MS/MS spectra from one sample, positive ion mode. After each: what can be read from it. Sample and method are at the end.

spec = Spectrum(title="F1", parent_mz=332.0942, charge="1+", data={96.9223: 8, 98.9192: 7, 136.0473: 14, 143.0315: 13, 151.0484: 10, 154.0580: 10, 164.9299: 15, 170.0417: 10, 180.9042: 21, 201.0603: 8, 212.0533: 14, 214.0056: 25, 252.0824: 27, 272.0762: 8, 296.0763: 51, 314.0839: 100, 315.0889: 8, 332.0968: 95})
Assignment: Ion C11H19NNaO9+, likely [M+Na]+ of C11H19NO9; structure open. Retention 1.3 min. CE 30.

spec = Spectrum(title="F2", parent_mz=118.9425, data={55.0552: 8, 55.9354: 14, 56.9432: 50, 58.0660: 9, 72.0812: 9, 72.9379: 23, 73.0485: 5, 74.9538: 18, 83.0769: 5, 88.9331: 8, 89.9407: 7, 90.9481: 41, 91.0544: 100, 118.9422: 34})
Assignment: Likely iron adduct ion: FeCH3O3+. Retention 0.9 min. CE 30.

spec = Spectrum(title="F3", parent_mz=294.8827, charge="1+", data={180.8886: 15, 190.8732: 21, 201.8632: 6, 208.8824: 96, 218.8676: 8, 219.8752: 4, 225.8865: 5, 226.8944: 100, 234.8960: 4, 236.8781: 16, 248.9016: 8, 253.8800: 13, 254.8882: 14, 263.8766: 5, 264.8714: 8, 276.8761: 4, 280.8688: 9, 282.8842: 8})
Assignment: Likely inorganic or metal-containing ion. Retention 0.8 min. CE 30.

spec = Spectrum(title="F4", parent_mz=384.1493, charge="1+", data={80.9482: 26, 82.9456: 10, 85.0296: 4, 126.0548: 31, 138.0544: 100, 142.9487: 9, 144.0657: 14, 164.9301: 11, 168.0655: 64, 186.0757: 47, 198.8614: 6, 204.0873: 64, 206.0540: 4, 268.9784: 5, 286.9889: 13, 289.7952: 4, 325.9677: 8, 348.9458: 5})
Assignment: Composition C14H26NO11+; not identified further. Another ion of the same compound would help confirm this. Retention 1.4 min. CE 30.

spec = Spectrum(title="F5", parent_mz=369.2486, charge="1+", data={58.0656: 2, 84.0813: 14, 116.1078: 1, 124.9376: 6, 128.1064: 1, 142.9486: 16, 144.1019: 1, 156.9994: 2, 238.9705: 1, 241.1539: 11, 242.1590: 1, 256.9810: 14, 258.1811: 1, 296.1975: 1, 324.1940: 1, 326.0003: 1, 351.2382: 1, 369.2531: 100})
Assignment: By mass alone: 144.1019 C7H14NO2+, 84.0813 C5H10N+, 58.0656 C3H8N+. Commonly read as 84.0813 (lysine or pipecolate immonium), though other structures fit. Formula: undetermined. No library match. Retention 1.4 min. CE 30.

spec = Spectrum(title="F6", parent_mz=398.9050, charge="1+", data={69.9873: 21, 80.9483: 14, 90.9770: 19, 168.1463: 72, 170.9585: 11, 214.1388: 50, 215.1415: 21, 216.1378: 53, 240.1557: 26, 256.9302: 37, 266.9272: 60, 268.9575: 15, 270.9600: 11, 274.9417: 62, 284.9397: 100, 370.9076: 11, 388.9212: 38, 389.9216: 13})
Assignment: Likely inorganic or metal-containing ion. Retention 1.1 min. CE 30.

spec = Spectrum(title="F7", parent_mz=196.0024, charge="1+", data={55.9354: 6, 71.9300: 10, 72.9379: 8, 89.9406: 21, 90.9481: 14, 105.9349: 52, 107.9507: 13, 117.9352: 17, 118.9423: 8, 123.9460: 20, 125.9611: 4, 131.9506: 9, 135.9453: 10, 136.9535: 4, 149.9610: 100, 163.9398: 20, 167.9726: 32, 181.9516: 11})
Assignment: Likely inorganic or metal-containing ion. Retention 0.9 min. CE 30.

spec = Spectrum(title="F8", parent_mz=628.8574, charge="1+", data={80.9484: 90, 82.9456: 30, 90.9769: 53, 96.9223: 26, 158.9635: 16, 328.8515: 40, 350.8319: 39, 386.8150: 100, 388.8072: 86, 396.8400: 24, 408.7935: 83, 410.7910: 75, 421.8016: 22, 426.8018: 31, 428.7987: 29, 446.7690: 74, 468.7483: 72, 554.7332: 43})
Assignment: Likely inorganic or metal-containing ion. Retention 1.1 min. CE 30.

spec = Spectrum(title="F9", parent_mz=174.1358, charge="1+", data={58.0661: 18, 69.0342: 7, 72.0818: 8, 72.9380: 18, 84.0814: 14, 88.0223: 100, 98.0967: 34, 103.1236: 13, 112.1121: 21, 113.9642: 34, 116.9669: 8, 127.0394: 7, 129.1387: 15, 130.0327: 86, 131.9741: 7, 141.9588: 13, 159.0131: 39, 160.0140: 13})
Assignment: Likely multiply charged ion. Another ion of the same compound would help confirm this. Retention 1.0 min. CE 30.

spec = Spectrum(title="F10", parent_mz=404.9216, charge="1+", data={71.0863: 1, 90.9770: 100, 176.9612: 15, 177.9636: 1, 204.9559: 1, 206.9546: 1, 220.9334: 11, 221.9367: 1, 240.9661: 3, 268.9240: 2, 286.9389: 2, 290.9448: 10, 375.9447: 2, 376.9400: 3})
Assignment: Likely inorganic or metal-containing ion. Retention 1.1 min. CE 30.

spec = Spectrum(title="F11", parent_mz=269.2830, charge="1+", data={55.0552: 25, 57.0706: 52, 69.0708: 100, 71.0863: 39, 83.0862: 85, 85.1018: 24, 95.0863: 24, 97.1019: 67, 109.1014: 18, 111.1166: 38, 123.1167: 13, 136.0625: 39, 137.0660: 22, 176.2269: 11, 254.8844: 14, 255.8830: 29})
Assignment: A weak lead: FOH 18:1, C18H36O, [M+H]+. Retention 0.1 min. CE 30.
Fragment ions: 55.0552 = C4H7+; 57.0706 = C4H9+; 69.0708 = C5H9+; 71.0863 = C5H11+; 83.0862 = C6H11+; 85.1018 = C6H13+; 95.0863 = C7H11+; 97.1019 = C7H13+; 109.1014 = C8H13+; 111.1166 = C8H15+; 123.1167 = C9H15+

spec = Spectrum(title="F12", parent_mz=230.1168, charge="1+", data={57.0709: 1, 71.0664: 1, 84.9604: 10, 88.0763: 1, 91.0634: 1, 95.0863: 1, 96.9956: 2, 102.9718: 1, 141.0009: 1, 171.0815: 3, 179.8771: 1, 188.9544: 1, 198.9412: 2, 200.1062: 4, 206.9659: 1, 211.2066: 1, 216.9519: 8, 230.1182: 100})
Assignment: By mass alone: 95.0863 C7H11+, 88.0763 C4H10NO+. Formula: undetermined. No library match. Retention 1.0 min. CE 30.

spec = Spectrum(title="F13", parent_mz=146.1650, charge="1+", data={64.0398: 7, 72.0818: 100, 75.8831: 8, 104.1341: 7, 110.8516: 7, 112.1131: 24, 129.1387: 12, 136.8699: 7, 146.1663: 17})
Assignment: Likely spermidine, NCCCCNCCCN (C7H19N3, [M+H]+). Class: Organonitrogen compounds. Retention 1.1 min. CE 30.
Fragment ions: 72.0818 = C4H10N+ from *CCCCN; 129.1387 = C7H17N2+; 146.1663 = precursor
Possible structures for C7H19N3 [M+H]+ (probability): spermidine, NCCCCNCCCN 0.88; something else 0.12

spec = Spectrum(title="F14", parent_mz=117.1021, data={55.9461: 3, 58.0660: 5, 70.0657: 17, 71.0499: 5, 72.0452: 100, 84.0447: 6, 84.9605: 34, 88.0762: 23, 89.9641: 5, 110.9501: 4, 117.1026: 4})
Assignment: Ion C5H13N2O+, likely [M+H]+ of C5H12N2O; structure open. The spectrum may be mixed. Retention 0.8 min. CE 30.
Fragment ions: 58.0660 = C3H8N+; 70.0657 = C4H8N+; 71.0499 = C4H7O+; 72.0452 = C3H6NO+; 88.0762 = C4H10NO+; 117.1026 = precursor
Possible structures for C5H12N2O [M+H]+ (probability): Tetramethylurea, CN(C)C(=O)N(C)C 0.33; 3-amino-N,N-dimethylpropanamide, CN(C)C(=O)CCN 0.03; something else 0.64

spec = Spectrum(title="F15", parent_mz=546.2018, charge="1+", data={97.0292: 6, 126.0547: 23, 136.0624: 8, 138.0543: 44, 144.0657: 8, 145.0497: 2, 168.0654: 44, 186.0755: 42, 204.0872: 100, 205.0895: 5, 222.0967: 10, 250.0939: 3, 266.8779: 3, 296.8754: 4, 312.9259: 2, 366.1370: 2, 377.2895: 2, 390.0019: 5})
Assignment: [M+H]+ of C20H35NO16; a weak lead is beta-Galp-(1->4)-Glcp-(1->3)-GalpNAc, CC(=O)NC1C(O)OC(CO)C(O)C1OC1OC(CO)C(OC2OC(CO)C(O)C(O)C2O)C(O)C1O or something close to it. Class: Organooxygen compounds. Retention 1.4 min. CE 30.
Fragment ions: 97.0292 = C5H5O2+; 126.0547 = C6H8NO2+; 144.0657 = C6H10NO3+; 168.0654 = C8H10NO3+; 204.0872 = C8H14NO5+

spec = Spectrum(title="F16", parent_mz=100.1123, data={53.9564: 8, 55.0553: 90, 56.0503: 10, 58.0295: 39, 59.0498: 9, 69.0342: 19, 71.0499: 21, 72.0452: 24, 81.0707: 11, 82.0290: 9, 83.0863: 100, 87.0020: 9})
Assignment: Neutral losses: NH3 to 83.0863, C2H7N to 55.0553. By mass alone: 83.0863 C6H11+. Formula: undetermined. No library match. Retention 0.4 min. CE 30.

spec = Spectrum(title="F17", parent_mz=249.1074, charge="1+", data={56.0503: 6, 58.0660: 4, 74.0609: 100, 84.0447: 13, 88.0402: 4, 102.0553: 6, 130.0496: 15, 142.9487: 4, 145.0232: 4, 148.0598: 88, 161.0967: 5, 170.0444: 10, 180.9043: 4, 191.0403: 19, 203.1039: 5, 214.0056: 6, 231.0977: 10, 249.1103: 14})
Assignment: [M+H]+ of C9H16N2O6; a weak lead is Thr-Glu, CC(O)C(N)C(=O)NC(CCC(=O)O)C(=O)O or something close to it. Class: Carboxylic acids and derivatives. Retention 1.4 min. CE 30.
Fragment ions: 56.0503 = C3H6N+; 74.0609 = C3H8NO+; 84.0447 = C4H6NO+; 88.0402 = C3H6NO2+; 102.0553 = C4H8NO2+; 130.0496 = C5H8NO3+; 170.0444 = C7H8NO4+; 203.1039 = C8H15N2O4+; 231.0977 = C9H15N2O5+; 249.1103 = precursor
Possible structures for C9H16N2O6 [M+H]+ (probability): Thr-Glu, CC(O)C(N)C(=O)NC(CCC(=O)O)C(=O)O 0.69; something else 0.31

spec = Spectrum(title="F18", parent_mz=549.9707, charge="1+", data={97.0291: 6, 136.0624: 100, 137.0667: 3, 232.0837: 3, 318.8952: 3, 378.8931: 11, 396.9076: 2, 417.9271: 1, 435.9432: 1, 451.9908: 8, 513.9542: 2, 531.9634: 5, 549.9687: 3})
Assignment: By mass alone: 136.0624 C5H6N5+, 97.0291 C5H5O2+. Commonly read as 136.0624 (protonated adenine), though other structures fit. Formula: undetermined. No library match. Retention 1.4 min. CE 30.

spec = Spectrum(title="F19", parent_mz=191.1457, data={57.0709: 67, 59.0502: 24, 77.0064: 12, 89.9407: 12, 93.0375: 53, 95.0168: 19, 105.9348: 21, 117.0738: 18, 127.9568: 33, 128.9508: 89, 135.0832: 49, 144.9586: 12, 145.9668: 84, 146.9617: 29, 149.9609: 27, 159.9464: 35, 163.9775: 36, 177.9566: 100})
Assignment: Neutral losses: C4H8 to 135.0832. Formula: undetermined. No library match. Retention 0.4 min. CE 30.

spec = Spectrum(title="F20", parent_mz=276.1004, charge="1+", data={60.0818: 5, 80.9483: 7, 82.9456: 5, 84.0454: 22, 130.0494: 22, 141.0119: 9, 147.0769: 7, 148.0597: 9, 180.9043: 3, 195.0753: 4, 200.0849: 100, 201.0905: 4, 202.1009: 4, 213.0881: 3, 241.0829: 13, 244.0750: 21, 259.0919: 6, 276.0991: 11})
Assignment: Neutral losses: CH4O to 244.0750. By mass alone: 147.0769 C5H11N2O3+. Formula: undetermined. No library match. Retention 1.4 min. CE 30.

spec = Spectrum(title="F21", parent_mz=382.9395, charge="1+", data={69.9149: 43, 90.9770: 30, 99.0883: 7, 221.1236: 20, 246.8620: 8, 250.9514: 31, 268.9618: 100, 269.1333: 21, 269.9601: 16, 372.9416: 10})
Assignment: Likely inorganic or metal-containing ion. Retention 1.1 min. CE 30.

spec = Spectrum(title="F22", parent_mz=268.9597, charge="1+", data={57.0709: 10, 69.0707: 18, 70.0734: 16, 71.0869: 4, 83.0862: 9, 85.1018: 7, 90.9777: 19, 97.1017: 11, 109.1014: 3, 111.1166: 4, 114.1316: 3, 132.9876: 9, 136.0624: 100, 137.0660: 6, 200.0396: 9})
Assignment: Formula: undetermined. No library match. Retention 1.1 min. CE 30.

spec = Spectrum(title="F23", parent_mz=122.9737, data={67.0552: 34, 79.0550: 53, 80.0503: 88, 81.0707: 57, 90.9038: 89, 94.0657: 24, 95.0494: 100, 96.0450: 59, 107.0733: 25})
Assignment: Formula: undetermined. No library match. Retention 0.9 min. CE 30.

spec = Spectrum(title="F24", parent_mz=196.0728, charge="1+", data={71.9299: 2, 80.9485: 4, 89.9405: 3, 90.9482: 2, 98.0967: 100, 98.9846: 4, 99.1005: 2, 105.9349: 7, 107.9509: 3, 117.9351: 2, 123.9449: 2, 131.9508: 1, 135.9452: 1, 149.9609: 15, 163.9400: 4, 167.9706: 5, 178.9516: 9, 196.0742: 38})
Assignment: Tentative composition C6H15NO4P+. Retention 1.5 min. CE 30.
Fragment ions: 98.0967 = C6H12N+; 196.0742 = precursor
Possible structures for C6H14NO4P [M+H]+ (probability): 2-(cyclobutylamino)ethyl dihydrogen phosphate, O=P(O)(O)OCCNC1CCC1 0.16; piperidin-4-ylmethyl dihydrogen phosphate, O=P(O)(O)OCC1CCNCC1 0.06; something else 0.78

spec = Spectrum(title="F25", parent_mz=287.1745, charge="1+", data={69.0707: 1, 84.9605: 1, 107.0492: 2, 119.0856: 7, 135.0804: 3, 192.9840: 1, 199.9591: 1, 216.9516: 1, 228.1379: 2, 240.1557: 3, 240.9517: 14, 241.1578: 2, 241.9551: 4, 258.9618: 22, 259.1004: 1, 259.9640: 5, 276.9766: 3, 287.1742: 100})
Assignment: By mass alone: 119.0856 C9H11+, 107.0492 C7H7O+. Formula: undetermined. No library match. Retention 1.0 min. CE 30.

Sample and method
Source: Homo sapiens
MS platform: Agilent 6545 QTOF
Preparation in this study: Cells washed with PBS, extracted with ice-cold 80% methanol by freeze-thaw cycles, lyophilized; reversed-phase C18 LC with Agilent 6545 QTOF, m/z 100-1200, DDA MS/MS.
Sample: material: breast cancer cells; strain: MDA-MB-231; extract: 80% methanol; genotype: KDM2B knockdown (shKDM2B); chromatography: Reversed phase; Agilent InfityLab Poroshell 120 SB-C18 (100 x 2.1mm, 2.7um)
Title: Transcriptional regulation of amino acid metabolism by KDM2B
